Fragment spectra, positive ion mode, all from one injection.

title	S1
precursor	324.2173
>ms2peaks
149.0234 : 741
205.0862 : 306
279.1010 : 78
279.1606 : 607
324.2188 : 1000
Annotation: The ion is C18H30NO4+. This scan alone may not settle the call. Confidence 0.94. Eluted at 309 s.
Peak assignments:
- 149.0234 C8H5O3+
- 279.1606 C16H23O4+
- 324.2188 C18H30NO4+ precursor

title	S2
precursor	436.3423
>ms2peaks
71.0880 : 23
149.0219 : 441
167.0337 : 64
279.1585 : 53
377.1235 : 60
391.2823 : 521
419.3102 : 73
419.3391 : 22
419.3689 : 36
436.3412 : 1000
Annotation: The ion is C26H46NO4+. This scan alone may not settle the call. Confidence 0.90. Eluted at 310 s.
Peak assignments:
- 167.0337 C8H7O4+
- 279.1585 C16H23O4+
- 391.2823 C24H39O4+
- 436.3412 C26H46NO4+ precursor
Possible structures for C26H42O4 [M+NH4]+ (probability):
- Diisononyl phthalate, CC(C)CCCCCCOC(=O)c1ccccc1C(=O)OCCCCCCC(C)C, p=18%
- Dinonyl phthalate, CCCCCCCCCOC(=O)c1ccccc1C(=O)OCCCCCCCCC, p=4%
- 2-(3-methylheptadecan-4-yloxycarbonyl)benzoic acid, CCCCCCCCCCCCCC(OC(=O)c1ccccc1C(=O)O)C(C)CC, p=3%
- 2-(2-methylheptadecan-4-yloxycarbonyl)benzoic acid, CCCCCCCCCCCCCC(CC(C)C)OC(=O)c1ccccc1C(=O)O, p=3%
- 2-(15-methylheptadecoxycarbonyl)benzoic acid, CCC(C)CCCCCCCCCCCCCCOC(=O)c1ccccc1C(=O)O, p=3%
- not listed, p=69%

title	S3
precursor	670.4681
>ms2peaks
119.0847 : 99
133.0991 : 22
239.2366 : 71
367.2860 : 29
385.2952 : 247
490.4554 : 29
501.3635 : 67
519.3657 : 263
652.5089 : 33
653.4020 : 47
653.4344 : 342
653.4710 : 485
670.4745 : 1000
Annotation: Tentative formulas, best first: C37H68NO7S+, score 0.14. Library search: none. Eluted at 310 s.

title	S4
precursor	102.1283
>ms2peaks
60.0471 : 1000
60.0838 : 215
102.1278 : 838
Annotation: Ion formula probably C6H16N+. Much of the strong signal is not assigned to this ion. Eluted at 311 s.

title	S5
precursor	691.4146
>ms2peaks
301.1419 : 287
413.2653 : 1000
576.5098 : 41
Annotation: Ion formula probably C40H60NaO8+. Confidence 0.68. Eluted at 322 s.
Peak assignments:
- 413.2653 C24H38NaO4+

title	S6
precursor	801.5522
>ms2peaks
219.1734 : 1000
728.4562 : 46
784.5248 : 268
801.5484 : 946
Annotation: Tentatively Irganox 3114, CC(C)(C)c1cc(Cn2c(=O)n(Cc3cc(C(C)(C)C)c(O)c(C(C)(C)C)c3)c(=O)n(Cc3cc(C(C)(C)C)c(O)c(C(C)(C)C)c3)c2=O)cc(C(C)(C)C)c1O (C48H69N3O6, [M+NH4]+). Confidence 0.66. Eluted at 331 s.
Peak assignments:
- 784.5248 C48H70N3O6+
- 801.5484 C48H73N4O6+ precursor
Possible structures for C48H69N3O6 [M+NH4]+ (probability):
- Irganox 3114, CC(C)(C)c1cc(Cn2c(=O)n(Cc3cc(C(C)(C)C)c(O)c(C(C)(C)C)c3)c(=O)n(Cc3cc(C(C)(C)C)c(O)c(C(C)(C)C)c3)c2=O)cc(C(C)(C)C)c1O, p=66%
- not listed, p=34%

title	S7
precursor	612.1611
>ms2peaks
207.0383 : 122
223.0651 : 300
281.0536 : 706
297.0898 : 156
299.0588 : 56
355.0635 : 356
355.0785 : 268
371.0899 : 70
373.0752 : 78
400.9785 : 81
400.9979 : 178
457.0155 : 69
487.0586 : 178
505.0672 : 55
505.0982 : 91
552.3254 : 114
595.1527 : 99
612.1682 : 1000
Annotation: Likely siloxane background ion. This scan alone may not settle the call. Confidence 0.93. Eluted at 333 s.

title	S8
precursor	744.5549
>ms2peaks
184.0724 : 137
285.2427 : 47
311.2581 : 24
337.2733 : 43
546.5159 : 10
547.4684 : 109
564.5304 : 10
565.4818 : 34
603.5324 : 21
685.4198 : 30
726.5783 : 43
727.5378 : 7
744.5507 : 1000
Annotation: Ion formula probably C41H79NO8P+. This scan alone may not settle the call. Confidence 0.60. Eluted at 368 s.
Peak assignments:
- 184.0724 C5H15NO4P+
- 285.2427 C17H33O3+
- 311.2581 C19H35O3+
- 337.2733 C21H37O3+
- 565.4818 C35H65O5+
- 603.5324 C39H71O4+
- 744.5507 C41H79NO8P+ precursor

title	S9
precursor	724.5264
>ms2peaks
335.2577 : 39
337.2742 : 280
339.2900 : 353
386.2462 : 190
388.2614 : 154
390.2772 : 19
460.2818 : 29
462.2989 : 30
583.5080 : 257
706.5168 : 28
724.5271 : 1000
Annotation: Tentatively the lipid PE O-36:5 (C41H74NO7P, [M+H]+). Confidence 0.64. Eluted at 390 s.
Peak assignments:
- 335.2577 C21H35O3+
- 337.2742 C21H37O3+
- 339.2900 C21H39O3+
- 460.2818 C23H43NO6P+
- 462.2989 C23H45NO6P+
- 583.5080 C39H67O3+
- 706.5168 C41H73NO6P+
- 724.5271 C41H75NO7P+ precursor

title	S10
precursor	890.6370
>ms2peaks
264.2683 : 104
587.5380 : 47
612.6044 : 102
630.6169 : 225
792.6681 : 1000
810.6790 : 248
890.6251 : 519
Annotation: The ion is C48H92NO11S+. Eluted at 406 s.

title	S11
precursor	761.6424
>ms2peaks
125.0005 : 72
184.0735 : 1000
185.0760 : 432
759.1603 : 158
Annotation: Tentatively the lipid SM 38:1;O2 (C43H87N2O6P, [M+H]+). The selected precursor is its M+2 isotope peak. Confidence 0.57. Eluted at 419 s.

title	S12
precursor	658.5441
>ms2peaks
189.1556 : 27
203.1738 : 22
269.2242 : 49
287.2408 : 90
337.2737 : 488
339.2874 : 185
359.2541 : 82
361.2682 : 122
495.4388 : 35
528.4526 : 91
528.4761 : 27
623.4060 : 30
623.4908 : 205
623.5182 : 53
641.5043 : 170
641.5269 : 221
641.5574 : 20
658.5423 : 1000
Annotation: Ion formula probably C41H72NO5+. This scan alone may not settle the call. Eluted at 437 s.

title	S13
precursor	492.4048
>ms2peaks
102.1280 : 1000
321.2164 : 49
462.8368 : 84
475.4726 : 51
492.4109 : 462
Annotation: Ion formula probably C30H54NO4+. This scan alone may not settle the call. Confidence 0.72. Eluted at 569 s.
Peak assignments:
- 102.1280 C6H16N+
- 492.4109 C30H54NO4+ precursor

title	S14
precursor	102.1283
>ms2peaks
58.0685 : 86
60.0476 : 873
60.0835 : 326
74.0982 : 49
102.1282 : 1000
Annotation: Ion formula probably C6H16N+. Eluted at 594 s.

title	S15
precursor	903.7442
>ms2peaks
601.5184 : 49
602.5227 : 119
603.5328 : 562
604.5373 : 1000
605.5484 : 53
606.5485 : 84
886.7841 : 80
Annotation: Ion formula probably C57H100NaO6+. Eluted at 676 s.

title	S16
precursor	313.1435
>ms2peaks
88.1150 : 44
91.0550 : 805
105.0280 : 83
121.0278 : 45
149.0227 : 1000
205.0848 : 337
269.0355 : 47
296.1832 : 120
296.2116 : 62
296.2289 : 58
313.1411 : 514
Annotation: Tentative formulas, best first: C19H21O4+, score 0.72. The first would be C19H20O4 as [M+H]+. If C19H21O4+: fragments: 205.0848 C12H13O3+, 149.0227 C8H5O3+, 121.0278 C7H5O2+, 91.0550 C7H7+. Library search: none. Eluted at 690 s.

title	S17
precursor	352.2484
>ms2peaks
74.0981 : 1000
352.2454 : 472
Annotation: The ion is C20H34NO4+. This scan alone may not settle the call. Eluted at 690 s.

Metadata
Run type: pooled QC
Title: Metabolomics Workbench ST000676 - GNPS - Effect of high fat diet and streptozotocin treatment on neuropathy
